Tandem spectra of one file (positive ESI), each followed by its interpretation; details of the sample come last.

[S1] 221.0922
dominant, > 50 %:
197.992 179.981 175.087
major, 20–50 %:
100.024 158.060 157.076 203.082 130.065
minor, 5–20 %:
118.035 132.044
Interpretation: C11H13N2O3+; most likely C11H12N2O3 as [M+H]+. No structure assigned. Some main peaks are unassigned, so the spectrum may be mixed. It comes off at 67 s.

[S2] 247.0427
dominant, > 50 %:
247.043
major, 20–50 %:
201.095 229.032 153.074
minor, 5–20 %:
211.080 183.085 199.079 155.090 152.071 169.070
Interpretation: Best ion formula, uncertain: C7H12NaO8+. The call may need more than this one scan. It comes off at 53 s.

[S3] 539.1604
dominant, > 50 %:
539.159 [C20H28N4NaO12+ (precursor)]
minor, 5–20 %:
263.064 [C10H12N2NaO5+] 281.074 [C10H14N2NaO6+] 410.118 [C15H21N3NaO9+] 152.032 [C5H7NNaO3+] 321.105 450.152 [C20H24N3O9+] 303.096 [C13H16N2NaO5+] 192.064 [C8H11NNaO3+]
trace, ≤ 5 %:
236.054 [C9H11NNaO5+]
Interpretation: Best ion formula, uncertain: C20H28N4NaO12+. It comes off at 58 s.

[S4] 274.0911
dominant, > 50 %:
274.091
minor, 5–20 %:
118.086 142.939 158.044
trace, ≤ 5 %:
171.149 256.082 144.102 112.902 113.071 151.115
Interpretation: Fragments with one fitting formula: 118.086 C5H12NO2+, 113.071 C5H9N2O+. No confident formula. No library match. It comes off at 59 s.

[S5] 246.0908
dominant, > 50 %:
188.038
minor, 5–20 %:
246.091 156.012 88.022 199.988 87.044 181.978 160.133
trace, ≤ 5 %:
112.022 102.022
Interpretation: Fragments with one fitting formula: 87.044 C4H7O2+. Ranked ion formulas (unconfirmed): C9H16N3O3S+ (75% of fragment height). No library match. It comes off at 66 s.

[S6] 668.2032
dominant, > 50 %:
668.202 [C25H35N5NaO15+ (precursor)]
minor, 5–20 %:
263.064 [C10H12N2NaO5+] 410.116 281.075 [C10H14N2NaO6+] 152.032 [C5H7NNaO3+] 321.106 [C13H18N2NaO6+] 539.161 192.063 [C8H11NNaO3+] 303.095 [C13H16N2NaO5+] 219.074 [C9H12N2NaO3+]
Interpretation: C25H35N5NaO15+; most likely C25H35N5O15 as [M+Na]+. No structure assigned. Another ion of the same compound would help confirm this. It comes off at 61 s.

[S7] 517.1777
dominant, > 50 %:
130.050 [C5H8NO3+] 168.066 [C8H10NO3+] 259.093 [C10H15N2O6+] 213.087 [C9H13N2O4+]
major, 20–50 %:
84.045 [C4H6NO+] 196.060 [C9H10NO4+] 241.082 [C10H13N2O5+] 471.172 [C19H27N4O10+] 147.076 [C5H11N2O3+] 102.055 [C4H8NO2+]
Interpretation: Best ion formula, uncertain: C20H29N4O12+. Class: Carboxylic acids and derivatives. It comes off at 58 s.

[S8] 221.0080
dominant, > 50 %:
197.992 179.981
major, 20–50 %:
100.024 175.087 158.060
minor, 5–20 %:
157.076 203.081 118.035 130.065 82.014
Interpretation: No confident formula. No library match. It comes off at 69 s.

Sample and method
Source given for the study: Coral
Instrument: Q Exactive
Study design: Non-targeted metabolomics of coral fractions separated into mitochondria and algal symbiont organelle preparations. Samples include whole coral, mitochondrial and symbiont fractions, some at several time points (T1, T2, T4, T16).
This injection: material: whole coral
Project: Coral Organelles
Accession: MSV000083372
